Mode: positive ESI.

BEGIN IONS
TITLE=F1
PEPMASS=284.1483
103.0532 132 C8H7+
105.0694 999 C8H9+
106.0728 74
110.0707 82
116.0698 74 C5H10NO2+
120.0815 90
129.0723 71
134.0958 166 C9H12N+
135.1006 81
149.1042 56
151.0885 79
159.0813 82
164.1048 87
173.9835 56
183.0148 61
200.1130 144
203.0854 55
214.1504 55
248.1289 261
266.1380 494 C14H20NO4+
267.1456 95
272.1802 59
END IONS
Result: Tentatively 3,4,5,6-tetrahydroxy-2-(2-phenylethylamino)hexanal, O=CC(NCCc1ccccc1)C(O)C(O)C(O)CO or a related isomer (C14H21NO5, [M+H]+). Estimated probability 0.60. tR 48 s.
Structure candidates for C14H21NO5 [M+H]+, most likely first: 3,4,5,6-tetrahydroxy-2-(2-phenylethylamino)hexanal, O=CC(NCCc1ccccc1)C(O)C(O)C(O)CO 40%; OCC1OC(O)C(NCCc2ccccc2)C(O)C1O (in silico) 7%; OCC1C(O)C(O)C(O)C(O)N1CCc1ccccc1 3%; other 50%

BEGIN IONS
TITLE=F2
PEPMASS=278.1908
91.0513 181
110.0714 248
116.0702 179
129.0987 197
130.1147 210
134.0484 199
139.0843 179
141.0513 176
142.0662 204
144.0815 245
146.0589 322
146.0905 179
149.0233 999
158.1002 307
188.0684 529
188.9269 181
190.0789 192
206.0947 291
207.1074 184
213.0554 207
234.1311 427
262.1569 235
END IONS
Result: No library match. Formula: undetermined. Low-mass fragments fit 116.0702 C5H10NO2+. tR 112 s.

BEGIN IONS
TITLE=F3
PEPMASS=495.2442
120.0781 389
127.0875 213
129.1039 146
132.0994 146
136.0751 270 C8H10NO+
142.0862 263 C7H12NO2+
157.1351 180
164.1063 146 C10H14NO+
167.0854 171 C13H11+
182.0764 143 C4H12N3O5+
187.1076 999 C8H15N2O3+
188.1098 170
206.0890 146
215.1035 390 C12H13N3O+•
221.1001 158 C9H17O6+
230.1087 149 C18H14+•
233.1514 170
249.1255 156 C18H17O+
281.1458 197
282.1491 149 C18H20NO2+
294.1819 179
440.2412 138
END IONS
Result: C23H35N4O8+; most likely C23H34N4O8 as [M+H]+. No structure assigned. This scan alone may not settle the call. Estimated probability 0.84. tR 179 s.
Structure candidates for C23H34N4O8 [M+H]+, most likely first: CC(C)C(N)C(=O)NC(C(=O)NC(CCC(=O)O)C(=O)NC(Cc1ccccc1)C(=O)O)C(C)O (in silico) 14%; other 86%

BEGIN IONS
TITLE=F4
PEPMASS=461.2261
110.0720 385
129.1040 232
130.0499 223 C5H8NO3+
130.0874 254
136.0775 267
141.0986 275
142.0860 219 C7H12NO2+
143.0861 216
147.1135 219
156.0797 230 C11H10N+
159.0915 210 C10H11N2+
166.0841 345 C7H10N4O+•
177.0508 223 C5H9N2O5+
186.1219 378 C8H16N3O2+
187.1085 999 C11H13N3+•
188.1146 219
199.0683 225
201.1224 391 C9H17N2O3+
215.1027 271 C9H15N2O4+
215.1360 225
247.1296 321 C10H19N2O5+
256.1292 240 C11H18N3O4+
END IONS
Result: Ion formula probably C19H33N4O9+. This scan alone may not settle the call. Estimated probability 0.56. tR 187 s.

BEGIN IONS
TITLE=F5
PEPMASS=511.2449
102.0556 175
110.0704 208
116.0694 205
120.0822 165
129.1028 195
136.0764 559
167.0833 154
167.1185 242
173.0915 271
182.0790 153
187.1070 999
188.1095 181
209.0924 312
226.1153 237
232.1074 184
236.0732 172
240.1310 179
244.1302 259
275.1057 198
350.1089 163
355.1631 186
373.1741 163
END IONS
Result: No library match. Formula: undetermined. Low-mass fragments fit 129.1028 C6H13N2O+, 116.0694 C5H10NO2+, 110.0704 C5H8N3+, 102.0556 C4H8NO2+. Often a marker: 110.0704 (histidine immonium); isomers are possible. tR 196 s.

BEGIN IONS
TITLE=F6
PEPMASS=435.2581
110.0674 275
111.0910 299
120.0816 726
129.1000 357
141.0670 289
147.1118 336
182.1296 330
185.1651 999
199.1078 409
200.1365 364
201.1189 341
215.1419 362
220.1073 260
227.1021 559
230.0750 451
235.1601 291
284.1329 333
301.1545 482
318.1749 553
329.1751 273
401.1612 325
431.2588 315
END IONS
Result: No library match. Formula: undetermined. Low-mass fragments fit 147.1118 C6H15N2O2+, 111.0910 C6H11N2+. tR 203 s.

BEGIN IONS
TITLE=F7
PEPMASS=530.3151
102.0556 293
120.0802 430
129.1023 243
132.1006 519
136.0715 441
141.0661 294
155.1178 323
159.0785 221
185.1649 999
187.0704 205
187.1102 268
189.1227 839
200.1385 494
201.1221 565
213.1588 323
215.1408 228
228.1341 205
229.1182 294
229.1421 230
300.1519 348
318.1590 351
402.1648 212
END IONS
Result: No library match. Formula: undetermined. Low-mass fragments fit 155.1178 C8H15N2O+, 129.1023 C6H13N2O+, 120.0802 C8H10N+, 102.0556 C4H8NO2+. Often a marker: 120.0802 (phenylalanine immonium); isomers are possible. tR 218 s.

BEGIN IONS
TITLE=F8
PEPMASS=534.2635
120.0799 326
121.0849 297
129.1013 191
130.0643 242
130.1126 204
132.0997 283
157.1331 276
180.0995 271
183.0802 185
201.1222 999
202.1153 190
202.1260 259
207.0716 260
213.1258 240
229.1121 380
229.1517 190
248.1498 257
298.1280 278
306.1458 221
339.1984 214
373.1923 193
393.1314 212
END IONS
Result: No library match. Formula: undetermined. Low-mass fragments fit 130.0643 C9H8N+, 121.0849 C5H13O3+, 120.0799 C8H10N+. Often a marker: 130.0643 (indole methylene), 120.0799 (phenylalanine immonium); isomers are possible. tR 224 s.

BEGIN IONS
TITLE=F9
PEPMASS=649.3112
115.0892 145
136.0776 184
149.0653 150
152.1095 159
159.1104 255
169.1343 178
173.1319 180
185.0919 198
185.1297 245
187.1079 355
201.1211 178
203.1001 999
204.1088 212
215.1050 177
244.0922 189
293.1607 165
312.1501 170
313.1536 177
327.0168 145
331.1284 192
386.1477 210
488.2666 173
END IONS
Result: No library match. Formula: undetermined. Low-mass fragments fit 173.1319 C13H17+. tR 225 s.

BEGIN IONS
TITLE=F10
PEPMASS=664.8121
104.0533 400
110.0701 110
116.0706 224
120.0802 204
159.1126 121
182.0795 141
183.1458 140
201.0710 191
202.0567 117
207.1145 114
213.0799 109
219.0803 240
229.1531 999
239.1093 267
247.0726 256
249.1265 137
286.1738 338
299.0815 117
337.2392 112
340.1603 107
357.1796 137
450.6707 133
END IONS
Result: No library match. Formula: undetermined. Low-mass fragments fit 120.0802 C8H10N+, 116.0706 C5H10NO2+. Often a marker: 120.0802 (phenylalanine immonium); isomers are possible. tR 229 s.

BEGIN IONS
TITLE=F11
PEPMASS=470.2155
129.1015 114
136.0744 99 C8H10NO+
179.0848 198 C14H11+
183.1147 75
191.0875 91
205.0982 152
207.0762 76
215.0835 102 C17H11+
216.0925 417 C17H12+•
217.0974 109
222.0956 87 C8H16NO6+
229.1002 68 C18H13+
230.1048 62
231.1175 999 C18H15+
232.1182 158
233.1322 66 C18H17+
242.1522 68 C16H20NO+
243.1274 66
276.1730 809 C20H22N+
277.1743 267
294.1834 187 C20H24NO+
470.2183 129 C26H32NO7+ precursor
END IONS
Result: C26H32NO7+; most likely C26H31NO7 as [M+H]+. No structure assigned. Estimated probability 0.88. tR 236 s.
Structure candidates for C26H31NO7 [M+H]+, most likely first: CN(C)CCC=C1c2ccccc2CC(OC2OC(C(=O)O)C(O)C(O)C2O)c2ccccc21 (in silico) 18%; C[N+](C)(CCC=C1c2ccccc2CC(O)c2ccccc21)C1OC(C(=O)[O-])C(O)C(O)C1O 9%; other 73%

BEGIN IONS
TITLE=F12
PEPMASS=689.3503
155.0817 112 C7H11N2O2+
201.1202 134
215.1387 625 C10H19N2O3+
216.1451 125 C8H18N5O2+
229.1532 114 C11H21N2O3+
230.0759 113 C8H12N3O5+
249.1244 123 C16H15N3+•
259.0958 114
277.1188 200
280.8565 113
312.1906 999 C15H26N3O4+
313.1914 175
314.1993 156 C19H26N2O2+•
316.1361 138
335.1399 180
337.2064 153 C13H29N4O6+
352.1541 107
366.1468 113
431.2043 130
442.1936 118
446.6624 109
622.0230 141
END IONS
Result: C33H49N6O10+; most likely C33H48N6O10 as [M+H]+. No structure assigned. Class: Polypeptides. This scan alone may not settle the call. Estimated probability 0.89. tR 242 s.
Structure candidates for C33H48N6O10 [M+H]+, most likely first: CC(C)C(NC(=O)C1CCCN1C(=O)C1CCCN1C(=O)C(NC(=O)C(Cc1ccccc1)NC(=O)C(N)CCC(=O)O)C(C)O)C(=O)O (in silico) 17%; other 83%

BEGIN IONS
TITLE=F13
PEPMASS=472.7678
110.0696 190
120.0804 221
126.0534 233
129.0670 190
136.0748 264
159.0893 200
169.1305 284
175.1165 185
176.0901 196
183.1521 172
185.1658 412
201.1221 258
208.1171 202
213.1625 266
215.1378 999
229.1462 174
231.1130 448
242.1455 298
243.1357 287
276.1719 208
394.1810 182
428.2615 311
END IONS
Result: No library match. Formula: undetermined. Low-mass fragments fit 120.0804 C8H10N+. Often a marker: 120.0804 (phenylalanine immonium); isomers are possible. tR 245 s.

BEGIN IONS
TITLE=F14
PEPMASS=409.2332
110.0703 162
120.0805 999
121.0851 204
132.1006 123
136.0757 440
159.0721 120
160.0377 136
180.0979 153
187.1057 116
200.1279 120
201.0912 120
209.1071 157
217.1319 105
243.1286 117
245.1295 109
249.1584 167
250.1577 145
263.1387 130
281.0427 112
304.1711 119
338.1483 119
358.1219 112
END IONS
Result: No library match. Formula: undetermined. Low-mass fragments fit 136.0757 C8H10NO+, 120.0805 C8H10N+, 110.0703 C5H8N3+. Often a marker: 136.0757 (tyrosine immonium), 120.0805 (phenylalanine immonium), 110.0703 (histidine immonium); isomers are possible. tR 251 s.

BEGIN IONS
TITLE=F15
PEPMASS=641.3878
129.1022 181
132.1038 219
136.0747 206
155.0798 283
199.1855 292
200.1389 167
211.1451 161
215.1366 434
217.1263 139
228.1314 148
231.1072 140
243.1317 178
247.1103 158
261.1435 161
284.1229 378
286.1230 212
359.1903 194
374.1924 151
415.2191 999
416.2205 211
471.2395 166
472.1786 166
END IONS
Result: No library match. Formula: undetermined. Low-mass fragments fit 129.1022 C6H13N2O+. tR 259 s.

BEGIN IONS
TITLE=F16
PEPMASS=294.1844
153.0704 172
178.0790 70
179.0867 115
190.0754 40
191.0851 297 C15H11+
192.0894 42
193.1017 53 C15H13+
203.0808 105
204.0905 97
205.1012 289 C16H13+
206.1030 139
207.0836 40
215.0845 519
216.0922 999 C17H12+•
217.0959 175
228.0902 72
229.1001 69
230.1040 59
231.1155 465 C18H15+
232.1198 128
276.1745 329 C20H22N+
277.1785 87
END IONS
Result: Tentatively E-10-Hydroxyamitriptyline, CN(C)CCC=C1c2ccccc2CC(O)c2ccccc21 or a related isomer (C20H23NO, [M+H]+). Class: Dibenzocycloheptenes. Estimated probability 0.51. tR 263 s.
Structure candidates for C20H23NO [M+H]+, most likely first: E-10-Hydroxyamitriptyline, CN(C)CCC=C1c2ccccc2CC(O)c2ccccc21 29%; CN(C)CCCC1(O)C=c2ccccc2=Cc2ccccc21 9%; CN(C)CCCC1(O)c2ccccc2C=Cc2ccccc21 5%; other 57%

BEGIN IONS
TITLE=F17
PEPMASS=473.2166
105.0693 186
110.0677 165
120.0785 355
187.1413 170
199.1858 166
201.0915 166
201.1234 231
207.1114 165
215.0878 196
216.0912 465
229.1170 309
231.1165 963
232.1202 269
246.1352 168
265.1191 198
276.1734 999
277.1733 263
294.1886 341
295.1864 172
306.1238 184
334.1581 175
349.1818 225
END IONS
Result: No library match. Formula: undetermined. Low-mass fragments fit 105.0693 C8H9+. tR 269 s.

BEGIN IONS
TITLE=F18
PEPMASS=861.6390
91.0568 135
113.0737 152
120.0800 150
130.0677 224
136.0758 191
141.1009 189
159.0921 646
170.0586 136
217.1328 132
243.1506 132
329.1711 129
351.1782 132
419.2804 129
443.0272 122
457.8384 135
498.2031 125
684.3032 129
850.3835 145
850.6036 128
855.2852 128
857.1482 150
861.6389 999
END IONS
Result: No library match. Formula: undetermined. Low-mass fragments fit 136.0758 C8H10NO+, 120.0800 C8H10N+. Often a marker: 136.0758 (tyrosine immonium), 120.0800 (phenylalanine immonium); isomers are possible. tR 274 s.

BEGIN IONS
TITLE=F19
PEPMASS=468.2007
110.0722 73
113.0206 155
120.0802 155 C8H10N+
124.0745 73 C7H10NO+
127.0401 78
129.1009 116
140.0694 73 C7H10NO2+
141.0685 73 C11H9+
143.1159 82
178.0789 118
191.0854 151 C15H11+
204.0953 82
219.0772 75
219.1173 184 C17H15+
227.1667 76
229.0992 533 C18H13+
230.1032 90
231.1167 72 C18H15+
247.1077 121
274.1560 85
292.1687 999 C20H22NO+
293.1765 190 C20H23NO+•
END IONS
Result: Ion formula probably C26H30NO7+. Estimated probability 0.80. tR 276 s.

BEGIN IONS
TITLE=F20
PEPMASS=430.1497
120.0813 396 C8H10N+
130.0693 259
159.0874 242
165.0193 261
173.1221 188
177.0531 999 C10H9O3+
191.0347 294
191.0646 259
201.1212 215
218.0783 188
219.0639 690 C12H11O4+
234.0782 325
236.0914 797 C12H14NO4+
237.0906 173 C16H13O2+
246.0785 175
253.1252 171
280.0826 236
289.1317 223 C16H19NO4+•
300.1006 219 C20H14NO2+
308.1736 307
332.0505 169 C16H12O8+•
430.1480 169 C22H24NO8+ precursor
END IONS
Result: Ion formula probably C22H24NO8+. Estimated probability 0.54. tR 289 s.

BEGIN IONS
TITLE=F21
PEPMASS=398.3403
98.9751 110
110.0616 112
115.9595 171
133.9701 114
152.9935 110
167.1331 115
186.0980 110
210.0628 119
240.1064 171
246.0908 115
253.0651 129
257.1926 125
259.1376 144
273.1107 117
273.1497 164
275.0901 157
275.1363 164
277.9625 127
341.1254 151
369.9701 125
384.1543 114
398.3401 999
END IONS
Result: Ion formula probably C27H44NO+. This scan alone may not settle the call. Some main peaks are unassigned, so the spectrum may be mixed. tR 296 s.

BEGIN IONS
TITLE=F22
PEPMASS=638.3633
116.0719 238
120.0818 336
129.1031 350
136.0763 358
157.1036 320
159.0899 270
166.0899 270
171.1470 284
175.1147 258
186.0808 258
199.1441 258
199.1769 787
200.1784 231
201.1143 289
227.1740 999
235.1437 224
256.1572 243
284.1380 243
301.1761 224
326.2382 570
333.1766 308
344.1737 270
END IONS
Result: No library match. Formula: undetermined. tR 298 s.

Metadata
Listed for the study as a whole: Homo sapiens, Rattus norvegicus
Instrument: maXis
Preparation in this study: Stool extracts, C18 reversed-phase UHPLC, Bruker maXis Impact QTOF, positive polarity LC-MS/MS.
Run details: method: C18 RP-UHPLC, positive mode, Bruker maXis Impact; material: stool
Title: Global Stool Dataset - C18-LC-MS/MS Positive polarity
